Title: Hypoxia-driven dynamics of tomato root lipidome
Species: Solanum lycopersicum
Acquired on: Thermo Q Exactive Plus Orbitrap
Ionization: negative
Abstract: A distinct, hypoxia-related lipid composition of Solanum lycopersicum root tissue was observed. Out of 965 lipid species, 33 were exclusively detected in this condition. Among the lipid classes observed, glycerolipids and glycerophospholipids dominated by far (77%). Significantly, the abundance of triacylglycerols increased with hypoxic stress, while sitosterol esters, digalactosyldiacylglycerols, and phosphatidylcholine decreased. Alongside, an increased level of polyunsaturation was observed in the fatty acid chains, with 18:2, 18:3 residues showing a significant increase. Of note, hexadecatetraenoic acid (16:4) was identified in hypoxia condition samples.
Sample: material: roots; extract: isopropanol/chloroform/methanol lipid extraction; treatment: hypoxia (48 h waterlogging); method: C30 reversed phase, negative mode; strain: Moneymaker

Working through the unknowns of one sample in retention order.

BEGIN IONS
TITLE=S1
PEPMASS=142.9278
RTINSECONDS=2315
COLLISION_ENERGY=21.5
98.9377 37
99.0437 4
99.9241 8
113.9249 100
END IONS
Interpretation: Reads as inorganic or metal-containing ion.

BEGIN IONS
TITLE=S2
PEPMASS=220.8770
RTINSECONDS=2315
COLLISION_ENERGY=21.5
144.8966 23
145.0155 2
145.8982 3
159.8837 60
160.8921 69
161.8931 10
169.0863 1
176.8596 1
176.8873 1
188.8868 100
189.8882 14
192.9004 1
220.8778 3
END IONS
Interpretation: Reads as inorganic or metal-containing ion.

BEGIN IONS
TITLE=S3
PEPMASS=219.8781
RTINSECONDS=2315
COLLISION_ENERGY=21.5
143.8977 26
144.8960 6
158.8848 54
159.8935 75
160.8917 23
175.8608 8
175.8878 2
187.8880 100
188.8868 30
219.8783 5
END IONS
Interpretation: Reads as inorganic or metal-containing ion.

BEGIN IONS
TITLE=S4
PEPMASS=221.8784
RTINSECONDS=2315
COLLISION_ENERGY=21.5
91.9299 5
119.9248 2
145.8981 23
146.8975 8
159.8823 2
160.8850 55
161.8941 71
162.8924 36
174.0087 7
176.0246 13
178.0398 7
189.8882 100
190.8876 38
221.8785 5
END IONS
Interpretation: Reads as inorganic or metal-containing ion.

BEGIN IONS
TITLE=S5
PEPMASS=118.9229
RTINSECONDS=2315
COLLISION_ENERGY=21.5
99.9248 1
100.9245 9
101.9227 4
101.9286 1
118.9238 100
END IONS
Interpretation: Reads as inorganic or metal-containing ion. The spectrum may be mixed.

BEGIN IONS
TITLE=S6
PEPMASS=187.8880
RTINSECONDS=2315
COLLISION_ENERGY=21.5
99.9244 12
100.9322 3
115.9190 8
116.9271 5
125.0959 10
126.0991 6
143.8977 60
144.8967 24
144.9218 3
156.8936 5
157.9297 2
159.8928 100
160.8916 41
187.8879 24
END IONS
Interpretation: Reads as inorganic or metal-containing ion.

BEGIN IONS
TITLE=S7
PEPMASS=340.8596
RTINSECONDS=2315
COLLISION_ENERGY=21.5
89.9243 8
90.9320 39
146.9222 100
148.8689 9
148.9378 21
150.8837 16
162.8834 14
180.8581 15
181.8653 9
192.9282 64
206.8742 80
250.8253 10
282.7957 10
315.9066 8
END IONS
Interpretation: Reads as inorganic or metal-containing ion.

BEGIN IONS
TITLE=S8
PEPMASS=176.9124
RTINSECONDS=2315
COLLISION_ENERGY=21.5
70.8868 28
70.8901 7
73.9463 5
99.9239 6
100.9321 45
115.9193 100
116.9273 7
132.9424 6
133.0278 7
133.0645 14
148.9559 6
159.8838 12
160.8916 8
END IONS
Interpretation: Reads as inorganic or metal-containing ion.

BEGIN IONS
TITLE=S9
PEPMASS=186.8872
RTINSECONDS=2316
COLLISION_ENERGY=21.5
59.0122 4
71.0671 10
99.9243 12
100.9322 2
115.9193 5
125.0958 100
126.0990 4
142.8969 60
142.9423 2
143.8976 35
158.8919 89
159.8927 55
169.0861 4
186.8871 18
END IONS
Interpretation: Reads as inorganic or metal-containing ion. The spectrum may be mixed.

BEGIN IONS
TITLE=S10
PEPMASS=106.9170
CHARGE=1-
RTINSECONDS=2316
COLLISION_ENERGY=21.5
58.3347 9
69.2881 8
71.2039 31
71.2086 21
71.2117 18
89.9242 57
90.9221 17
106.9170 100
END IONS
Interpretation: Reads as inorganic or metal-containing ion. This scan alone may not settle the call.

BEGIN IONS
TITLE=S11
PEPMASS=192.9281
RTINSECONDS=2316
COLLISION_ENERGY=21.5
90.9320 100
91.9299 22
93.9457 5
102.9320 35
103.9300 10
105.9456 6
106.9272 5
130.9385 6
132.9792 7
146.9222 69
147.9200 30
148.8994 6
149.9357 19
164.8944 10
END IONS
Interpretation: Reads as inorganic or metal-containing ion.

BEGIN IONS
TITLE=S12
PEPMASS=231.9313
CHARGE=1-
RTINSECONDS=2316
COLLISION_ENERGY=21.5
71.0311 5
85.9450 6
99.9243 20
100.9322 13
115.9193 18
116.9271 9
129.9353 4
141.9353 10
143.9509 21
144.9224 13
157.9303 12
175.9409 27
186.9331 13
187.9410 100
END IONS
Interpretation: Reads as inorganic or metal-containing ion.

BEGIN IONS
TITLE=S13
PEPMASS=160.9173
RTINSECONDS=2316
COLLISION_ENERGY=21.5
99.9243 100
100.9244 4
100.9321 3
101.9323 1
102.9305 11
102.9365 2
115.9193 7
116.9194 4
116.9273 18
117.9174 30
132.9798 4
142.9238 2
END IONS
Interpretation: Reads as inorganic or metal-containing ion. The spectrum may be mixed.

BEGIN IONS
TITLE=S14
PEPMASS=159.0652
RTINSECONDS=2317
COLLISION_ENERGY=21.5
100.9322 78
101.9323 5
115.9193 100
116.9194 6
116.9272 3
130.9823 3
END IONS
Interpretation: Reads as inorganic or metal-containing ion. The spectrum may be mixed.

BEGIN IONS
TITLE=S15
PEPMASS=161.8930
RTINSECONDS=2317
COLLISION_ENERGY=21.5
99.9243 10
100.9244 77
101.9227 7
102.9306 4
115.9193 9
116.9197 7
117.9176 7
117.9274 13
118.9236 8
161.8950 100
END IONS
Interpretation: Reads as inorganic or metal-containing ion. The spectrum may be mixed.

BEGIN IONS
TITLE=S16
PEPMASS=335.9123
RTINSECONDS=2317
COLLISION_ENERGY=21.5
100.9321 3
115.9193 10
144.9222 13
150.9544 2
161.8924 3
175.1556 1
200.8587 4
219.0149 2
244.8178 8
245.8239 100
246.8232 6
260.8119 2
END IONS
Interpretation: Reads as inorganic or metal-containing ion. The spectrum may be mixed.

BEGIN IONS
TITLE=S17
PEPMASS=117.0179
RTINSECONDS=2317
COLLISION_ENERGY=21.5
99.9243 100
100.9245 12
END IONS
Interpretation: Reads as inorganic or metal-containing ion. This scan alone may not settle the call. The spectrum may be mixed.

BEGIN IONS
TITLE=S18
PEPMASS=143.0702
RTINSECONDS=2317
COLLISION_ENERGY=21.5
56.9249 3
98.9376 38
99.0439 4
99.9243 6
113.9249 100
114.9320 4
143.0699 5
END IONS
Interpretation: Reads as inorganic or metal-containing ion. The spectrum may be mixed.

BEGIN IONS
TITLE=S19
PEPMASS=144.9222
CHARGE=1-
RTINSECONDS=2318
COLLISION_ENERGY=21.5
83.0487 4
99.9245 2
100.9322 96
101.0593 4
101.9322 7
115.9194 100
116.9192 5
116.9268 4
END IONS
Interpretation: Reads as inorganic or metal-containing ion.

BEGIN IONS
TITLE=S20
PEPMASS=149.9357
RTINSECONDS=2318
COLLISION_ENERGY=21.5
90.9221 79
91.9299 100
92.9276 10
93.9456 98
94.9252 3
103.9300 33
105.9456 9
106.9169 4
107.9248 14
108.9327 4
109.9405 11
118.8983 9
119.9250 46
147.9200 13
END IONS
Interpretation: Reads as inorganic or metal-containing ion.

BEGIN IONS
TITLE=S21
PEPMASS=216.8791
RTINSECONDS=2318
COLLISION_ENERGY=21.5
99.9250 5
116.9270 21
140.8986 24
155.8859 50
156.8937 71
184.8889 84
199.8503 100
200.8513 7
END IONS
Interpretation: Reads as inorganic or metal-containing ion. The spectrum may be mixed.

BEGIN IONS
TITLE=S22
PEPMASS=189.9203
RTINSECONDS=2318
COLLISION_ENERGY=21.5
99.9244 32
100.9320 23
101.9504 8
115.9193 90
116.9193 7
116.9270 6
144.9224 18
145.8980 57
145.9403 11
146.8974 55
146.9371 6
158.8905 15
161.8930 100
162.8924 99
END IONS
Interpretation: Reads as inorganic or metal-containing ion.

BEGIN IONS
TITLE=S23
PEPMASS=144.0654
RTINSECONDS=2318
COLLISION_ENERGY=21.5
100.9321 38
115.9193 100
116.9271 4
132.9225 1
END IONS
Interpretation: Reads as inorganic or metal-containing ion.

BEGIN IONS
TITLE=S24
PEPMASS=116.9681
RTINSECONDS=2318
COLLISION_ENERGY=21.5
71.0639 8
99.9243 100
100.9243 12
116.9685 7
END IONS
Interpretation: Reads as inorganic or metal-containing ion. This scan alone may not settle the call. The spectrum may be mixed.

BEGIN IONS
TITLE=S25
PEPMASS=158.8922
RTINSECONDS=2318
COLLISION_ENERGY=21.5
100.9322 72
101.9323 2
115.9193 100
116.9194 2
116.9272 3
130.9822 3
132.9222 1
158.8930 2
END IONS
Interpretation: Reads as inorganic or metal-containing ion. The spectrum may be mixed.

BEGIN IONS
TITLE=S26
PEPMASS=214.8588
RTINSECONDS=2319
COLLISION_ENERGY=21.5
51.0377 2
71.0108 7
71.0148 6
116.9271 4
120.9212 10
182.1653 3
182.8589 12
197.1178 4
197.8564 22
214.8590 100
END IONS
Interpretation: Reads as inorganic or metal-containing ion.

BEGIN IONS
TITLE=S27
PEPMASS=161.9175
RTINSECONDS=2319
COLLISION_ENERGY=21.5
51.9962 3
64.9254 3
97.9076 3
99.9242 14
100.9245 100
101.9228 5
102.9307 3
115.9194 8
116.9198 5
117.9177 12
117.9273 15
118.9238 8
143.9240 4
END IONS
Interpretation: Reads as inorganic or metal-containing ion. The spectrum may be mixed.

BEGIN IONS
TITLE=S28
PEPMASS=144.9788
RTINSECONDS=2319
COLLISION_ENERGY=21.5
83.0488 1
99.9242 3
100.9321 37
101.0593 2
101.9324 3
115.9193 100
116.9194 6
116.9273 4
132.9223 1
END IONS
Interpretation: Reads as inorganic or metal-containing ion. The spectrum may be mixed.

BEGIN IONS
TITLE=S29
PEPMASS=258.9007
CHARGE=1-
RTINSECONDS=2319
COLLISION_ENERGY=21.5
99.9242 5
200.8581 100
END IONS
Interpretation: Reads as inorganic or metal-containing ion. This scan alone may not settle the call.
